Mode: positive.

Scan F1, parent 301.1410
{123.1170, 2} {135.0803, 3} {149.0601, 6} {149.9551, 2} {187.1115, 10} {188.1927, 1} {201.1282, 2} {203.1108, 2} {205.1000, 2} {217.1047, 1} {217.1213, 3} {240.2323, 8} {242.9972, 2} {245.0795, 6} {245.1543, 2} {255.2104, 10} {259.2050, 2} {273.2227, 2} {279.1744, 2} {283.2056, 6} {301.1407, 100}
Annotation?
Best ion formula, uncertain: C16H22NaO4+. RT = 817 s

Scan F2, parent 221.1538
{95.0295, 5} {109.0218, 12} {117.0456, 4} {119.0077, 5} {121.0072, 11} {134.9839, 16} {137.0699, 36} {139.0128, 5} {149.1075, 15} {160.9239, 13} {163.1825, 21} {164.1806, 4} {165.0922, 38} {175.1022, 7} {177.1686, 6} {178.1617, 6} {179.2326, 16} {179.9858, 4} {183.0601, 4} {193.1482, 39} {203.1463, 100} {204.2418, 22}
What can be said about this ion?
Composition C14H21O2+; not identified further. A better scan would help confirm this. Some main peaks are unassigned, so the spectrum may be mixed. RT = 827 s

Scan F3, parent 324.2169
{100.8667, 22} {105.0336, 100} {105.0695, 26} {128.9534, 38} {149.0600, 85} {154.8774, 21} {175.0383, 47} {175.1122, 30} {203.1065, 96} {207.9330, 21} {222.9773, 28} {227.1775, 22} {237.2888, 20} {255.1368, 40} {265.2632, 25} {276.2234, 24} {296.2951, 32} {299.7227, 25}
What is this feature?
Composition C18H30NO4+; not identified further. RT = 833 s

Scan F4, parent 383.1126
{149.0233, 77}[C8H5O3+] {149.0601, 5}[C9H9O2+] {194.1118, 2} {210.1425, 2} {235.0963, 100}[C13H15O4+ loss of C8H4O3] {236.9870, 3} {269.0468, 3} {296.3678, 2} {297.0389, 28}[C16H9O6+ loss of C5H10O] {327.0785, 5} {383.1118, 19}[C21H19O7+ (precursor)]
What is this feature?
Best ion formula, uncertain: C21H19O7+. RT = 841 s

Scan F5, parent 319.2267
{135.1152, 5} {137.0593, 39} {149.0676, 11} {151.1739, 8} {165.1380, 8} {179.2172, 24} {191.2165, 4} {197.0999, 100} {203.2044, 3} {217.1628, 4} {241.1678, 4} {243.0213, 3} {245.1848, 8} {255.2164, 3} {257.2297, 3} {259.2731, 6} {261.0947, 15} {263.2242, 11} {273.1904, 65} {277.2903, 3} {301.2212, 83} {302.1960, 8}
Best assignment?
Best ion formula, uncertain: C20H31O3+. Some main peaks are unassigned, so the spectrum may be mixed. RT = 852 s

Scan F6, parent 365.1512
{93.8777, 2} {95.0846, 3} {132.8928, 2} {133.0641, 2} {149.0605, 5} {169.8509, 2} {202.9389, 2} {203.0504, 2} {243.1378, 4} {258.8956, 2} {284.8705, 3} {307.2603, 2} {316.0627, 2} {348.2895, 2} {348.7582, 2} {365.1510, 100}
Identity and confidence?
Best ion formula, uncertain: C24H22NaO2+. This ion alone may not settle the call. RT = 860 s

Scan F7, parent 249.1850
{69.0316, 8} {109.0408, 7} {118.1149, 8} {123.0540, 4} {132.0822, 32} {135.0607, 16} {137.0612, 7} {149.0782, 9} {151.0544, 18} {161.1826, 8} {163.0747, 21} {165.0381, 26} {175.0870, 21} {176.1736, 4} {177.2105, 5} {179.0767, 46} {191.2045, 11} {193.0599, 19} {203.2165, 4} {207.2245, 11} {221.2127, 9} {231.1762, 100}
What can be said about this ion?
Composition C16H25O2+; not identified further. A better scan would help confirm this. Some main peaks are unassigned, so the spectrum may be mixed. RT = 868 s

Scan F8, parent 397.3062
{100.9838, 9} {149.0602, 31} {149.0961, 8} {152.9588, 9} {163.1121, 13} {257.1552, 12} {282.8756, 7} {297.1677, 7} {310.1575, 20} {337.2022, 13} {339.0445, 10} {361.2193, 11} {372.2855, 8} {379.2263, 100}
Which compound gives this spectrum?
Best ion formula, uncertain: C22H41N2O4+. A better scan would help confirm this. RT = 872 s

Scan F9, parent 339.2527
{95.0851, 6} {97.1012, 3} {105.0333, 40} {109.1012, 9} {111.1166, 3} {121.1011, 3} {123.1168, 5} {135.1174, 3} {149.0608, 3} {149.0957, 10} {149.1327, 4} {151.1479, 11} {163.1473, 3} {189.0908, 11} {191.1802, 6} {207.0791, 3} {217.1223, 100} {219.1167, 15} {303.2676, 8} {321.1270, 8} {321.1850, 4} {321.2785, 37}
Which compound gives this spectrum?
Best ion formula, uncertain: C20H35O4+. Some main peaks are unassigned, so the spectrum may be mixed. RT = 884 s

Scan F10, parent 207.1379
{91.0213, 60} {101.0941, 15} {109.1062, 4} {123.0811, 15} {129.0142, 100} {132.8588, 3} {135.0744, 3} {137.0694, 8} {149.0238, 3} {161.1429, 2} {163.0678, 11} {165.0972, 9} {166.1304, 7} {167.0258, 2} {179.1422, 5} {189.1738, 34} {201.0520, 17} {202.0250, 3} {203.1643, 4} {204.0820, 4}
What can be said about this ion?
Composition C13H19O2+; not identified further. A better scan would help confirm this. Some main peaks are unassigned, so the spectrum may be mixed. RT = 886 s

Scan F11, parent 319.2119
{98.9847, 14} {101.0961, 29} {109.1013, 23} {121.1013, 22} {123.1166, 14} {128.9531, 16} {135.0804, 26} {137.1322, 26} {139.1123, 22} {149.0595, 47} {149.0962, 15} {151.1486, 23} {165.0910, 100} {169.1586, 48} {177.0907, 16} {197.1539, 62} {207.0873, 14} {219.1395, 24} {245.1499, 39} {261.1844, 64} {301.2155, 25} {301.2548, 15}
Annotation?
Low-mass fragments fit 169.1586 C11H21O+, 151.1486 C11H19+, 139.1123 C9H15O+, 137.1322 C10H17+, 123.1166 C9H15+, 109.1013 C8H13+, 101.0961 C6H13O+. RT = 907 s

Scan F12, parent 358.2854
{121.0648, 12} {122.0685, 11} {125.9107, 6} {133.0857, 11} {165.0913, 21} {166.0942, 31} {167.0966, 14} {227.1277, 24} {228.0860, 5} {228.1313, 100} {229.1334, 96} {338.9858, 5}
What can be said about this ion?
Low-mass fragments fit 133.0857 C6H13O3+, 121.0648 C8H9O+. RT = 909 s

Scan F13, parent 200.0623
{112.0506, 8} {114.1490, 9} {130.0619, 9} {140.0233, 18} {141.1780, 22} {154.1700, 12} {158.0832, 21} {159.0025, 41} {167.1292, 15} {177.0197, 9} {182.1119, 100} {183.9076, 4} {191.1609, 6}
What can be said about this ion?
Unknown. RT = 913 s

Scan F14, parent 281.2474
{95.0853, 22}[C7H11+ loss of C11H22O2] {97.1008, 10}[C7H13+ loss of C11H20O2] {109.1012, 24}[C8H13+ loss of C10H20O2] {111.1166, 8}[C8H15+ loss of C10H18O2] {121.1015, 8}[C9H13+ loss of C9H20O2] {123.1168, 26}[C9H15+ loss of C9H18O2] {135.1174, 9}[C10H15+ loss of C8H18O2] {137.1325, 13}[C10H17+ loss of C8H16O2] {139.1108, 6}[C9H15O+ loss of C9H18O] {149.1327, 11}[C11H17+ loss of C7H16O2] {151.1117, 6}[C10H15O+ loss of C8H18O] {151.1482, 13}[C11H19+ loss of C7H14O2] {161.1329, 7} {163.1484, 8}[C12H19+ loss of C6H14O2] {175.1477, 7} {205.1958, 7}[C15H25+ loss of C3H8O2] {223.2059, 18}[C15H27O+ loss of C3H6O] {235.2421, 8}[C17H31+ loss of CH2O2] {239.2369, 12}[C16H31O+ loss of C2H2O] {245.2264, 18}[C18H29+ loss of 2 H2O] {263.2365, 29}[C18H31O+ loss of H2O] {281.2467, 100}[C18H33O2+ (precursor)]
Annotation?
Composition C18H33O2+; not identified further. A better scan would help confirm this. RT = 920 s

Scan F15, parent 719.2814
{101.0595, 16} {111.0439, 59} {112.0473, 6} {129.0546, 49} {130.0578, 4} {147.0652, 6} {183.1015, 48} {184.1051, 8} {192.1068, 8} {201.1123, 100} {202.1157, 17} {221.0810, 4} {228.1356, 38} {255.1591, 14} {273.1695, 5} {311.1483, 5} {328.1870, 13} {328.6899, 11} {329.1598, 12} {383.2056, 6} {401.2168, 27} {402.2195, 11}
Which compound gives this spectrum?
Low-mass fragments fit 147.0652 C6H11O4+, 129.0546 C6H9O3+, 111.0439 C6H7O2+, 101.0595 C5H9O2+. RT = 923 s

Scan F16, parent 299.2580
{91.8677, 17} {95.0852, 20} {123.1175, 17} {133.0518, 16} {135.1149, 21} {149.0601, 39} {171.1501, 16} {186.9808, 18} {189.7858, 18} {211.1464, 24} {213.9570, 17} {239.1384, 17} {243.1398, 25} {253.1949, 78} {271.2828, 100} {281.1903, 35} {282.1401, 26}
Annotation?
Composition C18H35O3+; not identified further. A better scan would help confirm this. RT = 941 s

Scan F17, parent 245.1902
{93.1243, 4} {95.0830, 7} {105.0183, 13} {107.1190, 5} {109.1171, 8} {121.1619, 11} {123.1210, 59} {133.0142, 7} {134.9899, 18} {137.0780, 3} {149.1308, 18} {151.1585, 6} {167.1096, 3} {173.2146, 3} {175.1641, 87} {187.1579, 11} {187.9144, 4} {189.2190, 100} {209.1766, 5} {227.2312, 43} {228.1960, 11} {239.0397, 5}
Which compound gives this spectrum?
Composition C17H25O+; not identified further. A better scan would help confirm this. Some main peaks are unassigned, so the spectrum may be mixed. RT = 950 s

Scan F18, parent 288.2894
{106.0861, 17}[C4H12NO2+ loss of C13H26] {202.1673, 1} {227.2004, 6} {244.2171, 1} {270.2272, 2} {288.2896, 100}[C17H38NO2+ (precursor)]
What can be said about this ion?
Composition C17H38NO2+; not identified further. RT = 950 s.
Ranked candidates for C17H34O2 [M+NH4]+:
Methyl hexadecanoate, CCCCCCCCCCCCCCCC(=O)OC: 0.30
FA 17:0, CCCCCCCCCCCCCCCCC(=O)O: 0.11
not listed: 0.59

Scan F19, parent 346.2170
{90.0338, 3} {91.0539, 28}[C7H7+] {92.9571, 3} {105.0694, 7}[C8H9+] {117.0701, 21}[C9H9+] {129.0698, 26}[C10H9+] {130.8902, 3} {131.0855, 84}[C10H11+] {135.1518, 3} {167.0850, 7}[C13H11+ loss of C11H17NO] {171.2234, 3} {181.1012, 13}[C14H13+ loss of C10H15NO] {193.1011, 5}[C15H13+ loss of C9H15NO] {207.1168, 100}[C16H15+ loss of C8H13NO] {219.1144, 5} {233.1335, 18}[C18H17+ loss of C6H11NO] {235.1482, 3} {292.7988, 3} {311.1789, 5}[C24H23+ loss of H2O + NH3] {313.7542, 4}
Best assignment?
Best ion formula, uncertain: C24H28NO+. RT = 963 s

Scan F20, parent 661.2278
{149.0235, 100}[C8H5O3+] {193.0496, 47}[C10H9O4+] {199.0756, 24}[C13H11O2+] {217.0860, 24}[C13H13O3+] {235.0966, 17}[C13H15O4+] {261.1121, 5}[C15H17O4+] {341.0656, 20}[C18H13O7+] {359.0766, 15}[C18H15O8+] {383.1131, 8}[C21H19O7+] {385.1263, 2} {401.1229, 19}[C21H21O8+] {427.1394, 11}[C23H23O8+] {495.2018, 3} {575.1550, 13}[C31H27O11+ loss of C5H10O] {661.2280, 27}[C36H37O12+ (precursor)]
What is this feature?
Best ion formula, uncertain: C36H37O12+. RT = 972 s.
Ranked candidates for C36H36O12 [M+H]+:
CC1(C)COC(=O)c2ccccc2C(=O)OCCOC(=O)c2ccccc2C(=O)OCC(C)(C)COC(=O)c2ccccc2C(=O)OC1 (in silico): 0.15
not listed: 0.85

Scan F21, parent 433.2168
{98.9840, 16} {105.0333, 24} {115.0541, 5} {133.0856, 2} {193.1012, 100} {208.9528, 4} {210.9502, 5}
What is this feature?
Low-mass fragments fit 115.0541 C9H7+. Ranked ion formulas (unconfirmed): C21H38O5PS+ 0.49. RT = 975 s

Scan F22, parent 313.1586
{91.0540, 53}[C7H7+] {105.0331, 13}[C7H5O+] {107.0489, 16}[C7H7O+] {109.1008, 3} {115.0541, 3} {117.0697, 78}[C9H9+ loss of C14H12O] {121.0284, 6} {149.0597, 100} {157.0652, 4} {191.0713, 4} {193.1022, 5} {202.9212, 4} {211.1484, 4} {217.1012, 13}[C17H13+ loss of C6H8O] {235.1117, 90}[C17H15O+ loss of C6H6] {253.1953, 35} {255.8901, 7} {270.2782, 6} {271.1689, 6} {284.2949, 31} {285.2978, 17} {295.1472, 5}[C23H19+ loss of H2O]
Which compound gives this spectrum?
Best ion formula, uncertain: C23H21O+. This spectrum alone may not be enough to confirm it. RT = 977 s.
Ranked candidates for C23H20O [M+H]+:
1,3,5-triphenylpent-4-en-1-one, O=C(CC(C=Cc1ccccc1)c1ccccc1)c1ccccc1: 0.11
not listed: 0.89

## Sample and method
Organism: Homo sapiens
Instrument: LTQ Orbitrap Velos
Sample: method: lipidomics LC-MS/MS, positive mode, HSS T3, LTQ Orbitrap Velos; time: 12 h; treatment: icMERS-CoV infection; material: primary lung fibroblasts
Project: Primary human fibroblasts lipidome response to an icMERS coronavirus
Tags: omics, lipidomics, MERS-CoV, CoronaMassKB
